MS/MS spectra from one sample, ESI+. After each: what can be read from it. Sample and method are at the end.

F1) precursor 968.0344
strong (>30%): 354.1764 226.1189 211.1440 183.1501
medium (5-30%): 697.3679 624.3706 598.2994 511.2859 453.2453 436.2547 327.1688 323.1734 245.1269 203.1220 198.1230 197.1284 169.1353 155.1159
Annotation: Unknown. Observed at 5.1 min.

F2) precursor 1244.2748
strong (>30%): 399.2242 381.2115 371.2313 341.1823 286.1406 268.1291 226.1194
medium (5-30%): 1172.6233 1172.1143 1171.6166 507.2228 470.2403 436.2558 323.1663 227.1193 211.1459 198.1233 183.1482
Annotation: Unknown. Observed at 5.3 min.

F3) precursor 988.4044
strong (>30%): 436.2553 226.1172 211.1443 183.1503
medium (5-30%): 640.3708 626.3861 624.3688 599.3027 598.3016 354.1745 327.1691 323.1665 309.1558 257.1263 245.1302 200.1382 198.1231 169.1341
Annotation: Fragments with one fitting formula: 169.1341 C9H17N2O+. Observed at 5.5 min.

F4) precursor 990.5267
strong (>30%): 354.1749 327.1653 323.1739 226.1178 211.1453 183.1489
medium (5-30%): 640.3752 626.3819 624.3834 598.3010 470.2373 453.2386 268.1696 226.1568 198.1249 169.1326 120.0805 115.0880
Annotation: Fragments with one fitting formula: 120.0805 C8H10N+. Observed at 5.5 min.

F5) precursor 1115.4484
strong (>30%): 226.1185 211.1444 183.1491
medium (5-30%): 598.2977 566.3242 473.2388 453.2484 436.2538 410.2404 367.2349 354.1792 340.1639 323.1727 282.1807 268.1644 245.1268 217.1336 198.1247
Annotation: No annotation. Observed at 5.0 min.

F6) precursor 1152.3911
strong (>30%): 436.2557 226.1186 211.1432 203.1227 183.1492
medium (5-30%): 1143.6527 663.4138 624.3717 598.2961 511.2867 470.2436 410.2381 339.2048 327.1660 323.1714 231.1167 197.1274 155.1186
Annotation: Fragments with one fitting formula: 155.1186 C8H15N2O+. Observed at 5.1 min.

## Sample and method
Sample origin: Homo sapiens
Instrument: maXis
Sample metadata: clinical group: healthy; extract: methanol-water (4:1); method: positive ESI, C18 RP-UPLC, maXis Impact, 5 uL injection; material: breast milk
